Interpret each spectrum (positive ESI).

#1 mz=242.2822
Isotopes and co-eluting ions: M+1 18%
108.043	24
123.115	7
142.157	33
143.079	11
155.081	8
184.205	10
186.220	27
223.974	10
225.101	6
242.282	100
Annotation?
[M]+ of C16H36N; best candidate, uncertain: Tetrabutylammonium, CCCC[N+](CCCC)(CCCC)CCCC. Elutes at 21.1 min. Collision energy 17.

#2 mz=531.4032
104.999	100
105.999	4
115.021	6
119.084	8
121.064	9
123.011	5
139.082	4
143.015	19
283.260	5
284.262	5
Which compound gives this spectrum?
Small ions: 121.064 C8H9O+, 119.084 C9H11+. Formula candidates: C30H59O5S+ (score 0.12, explains 45%). Elutes at 21.9 min. Collision energy 40.

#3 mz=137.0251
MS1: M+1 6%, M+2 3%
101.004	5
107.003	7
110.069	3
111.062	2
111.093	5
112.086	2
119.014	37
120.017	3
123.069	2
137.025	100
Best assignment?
Losses from the precursor: H2O to 119.014, 2 H2O to 101.004. Elutes at 22.4 min. Collision energy 8.5.

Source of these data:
Organism: Homo sapiens
Acquired on: Agilent 6550 QTOF
Clinical group: unexplained infertility
Method: HILIC positive mode
Material: follicular fluid
This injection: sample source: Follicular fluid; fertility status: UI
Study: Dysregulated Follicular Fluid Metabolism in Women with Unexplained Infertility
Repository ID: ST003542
